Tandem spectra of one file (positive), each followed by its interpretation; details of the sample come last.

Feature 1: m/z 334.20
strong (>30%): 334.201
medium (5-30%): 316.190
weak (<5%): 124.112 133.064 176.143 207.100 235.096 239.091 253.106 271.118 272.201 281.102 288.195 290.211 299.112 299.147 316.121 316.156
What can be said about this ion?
By mass alone: 124.112 C8H14N+. No formula scored well. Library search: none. Retention 3.9 min.

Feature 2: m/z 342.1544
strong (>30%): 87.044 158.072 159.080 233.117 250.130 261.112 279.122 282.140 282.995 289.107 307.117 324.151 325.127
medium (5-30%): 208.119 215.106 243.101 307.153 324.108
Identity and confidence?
By mass alone: 87.044 C4H7O2+. No formula scored well. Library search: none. Retention 4.0 min.

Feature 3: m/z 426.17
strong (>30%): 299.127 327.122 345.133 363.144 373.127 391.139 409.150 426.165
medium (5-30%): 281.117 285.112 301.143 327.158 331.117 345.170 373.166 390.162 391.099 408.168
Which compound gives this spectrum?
No formula scored well. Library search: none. Retention 4.0 min.

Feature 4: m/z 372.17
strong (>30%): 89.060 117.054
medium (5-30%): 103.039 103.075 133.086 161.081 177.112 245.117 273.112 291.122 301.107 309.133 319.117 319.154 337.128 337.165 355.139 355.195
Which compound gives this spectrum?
Likely calcium adduct ion: CaC16H30NO6+. A better scan would help confirm this. Confidence 0.59. Retention 4.0 min.

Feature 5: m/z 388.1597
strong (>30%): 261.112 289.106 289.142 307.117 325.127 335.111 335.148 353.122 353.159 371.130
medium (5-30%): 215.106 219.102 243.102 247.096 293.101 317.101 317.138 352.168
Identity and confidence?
No formula scored well. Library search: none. Retention 4.0 min.

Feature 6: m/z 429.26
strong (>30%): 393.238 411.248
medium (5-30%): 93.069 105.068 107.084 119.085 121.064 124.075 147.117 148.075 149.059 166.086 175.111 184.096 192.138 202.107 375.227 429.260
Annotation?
By mass alone: 147.117 C11H15+, 124.075 C7H10NO+, 121.064 C8H9O+, 119.085 C9H11+. No formula scored well. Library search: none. Retention 4.1 min.

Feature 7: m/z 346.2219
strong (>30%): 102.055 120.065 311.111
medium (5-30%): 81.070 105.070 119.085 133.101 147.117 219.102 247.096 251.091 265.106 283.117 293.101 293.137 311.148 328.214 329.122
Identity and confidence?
By mass alone: 120.065 C4H10NO3+, 119.085 C9H11+, 105.070 C8H9+, 102.055 C4H8NO2+, 81.070 C6H9+. No formula scored well. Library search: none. Retention 4.1 min.

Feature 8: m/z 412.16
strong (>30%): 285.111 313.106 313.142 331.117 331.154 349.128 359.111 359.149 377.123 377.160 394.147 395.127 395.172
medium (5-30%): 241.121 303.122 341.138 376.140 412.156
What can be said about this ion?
No formula scored well. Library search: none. Retention 4.1 min.

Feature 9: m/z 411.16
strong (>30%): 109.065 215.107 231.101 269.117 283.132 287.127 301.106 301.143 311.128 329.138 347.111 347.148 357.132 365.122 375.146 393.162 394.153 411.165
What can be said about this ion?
Reads as metal adduct ion. Confidence 0.66. Retention 4.1 min.

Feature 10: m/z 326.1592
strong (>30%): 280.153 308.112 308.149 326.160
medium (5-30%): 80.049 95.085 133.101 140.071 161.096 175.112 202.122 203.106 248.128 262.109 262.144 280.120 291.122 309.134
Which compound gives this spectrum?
By mass alone: 140.071 C7H10NO2+, 95.085 C7H11+, 80.049 C5H6N+. No formula scored well. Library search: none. Retention 4.1 min.

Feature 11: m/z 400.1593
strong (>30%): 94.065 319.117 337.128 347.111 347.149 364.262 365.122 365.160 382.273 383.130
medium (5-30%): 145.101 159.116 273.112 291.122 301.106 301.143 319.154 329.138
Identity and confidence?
By mass alone: 159.116 C12H15+, 94.065 C6H8N+. No formula scored well. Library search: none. Retention 4.1 min.

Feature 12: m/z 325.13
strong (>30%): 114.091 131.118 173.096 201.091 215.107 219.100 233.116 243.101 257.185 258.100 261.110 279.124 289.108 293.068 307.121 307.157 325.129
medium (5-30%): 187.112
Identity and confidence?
Likely calcium adduct ion: CaC13H26O5Na+. Confidence 0.52. Retention 4.1 min.

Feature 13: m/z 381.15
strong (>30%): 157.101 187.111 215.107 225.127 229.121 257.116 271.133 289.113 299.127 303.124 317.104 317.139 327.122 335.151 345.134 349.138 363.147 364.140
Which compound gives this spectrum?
By mass alone: 157.101 C12H13+. No formula scored well. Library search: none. Retention 4.1 min.

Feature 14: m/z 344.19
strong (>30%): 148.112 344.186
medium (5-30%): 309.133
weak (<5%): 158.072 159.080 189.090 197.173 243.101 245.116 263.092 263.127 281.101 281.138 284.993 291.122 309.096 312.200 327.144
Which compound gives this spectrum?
By mass alone: 148.112 C10H14N+. No formula scored well. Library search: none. Retention 4.2 min.

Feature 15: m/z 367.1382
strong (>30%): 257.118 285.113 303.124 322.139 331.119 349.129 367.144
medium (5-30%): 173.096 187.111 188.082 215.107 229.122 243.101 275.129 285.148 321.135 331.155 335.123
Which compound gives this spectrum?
No formula scored well. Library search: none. Retention 4.2 min.
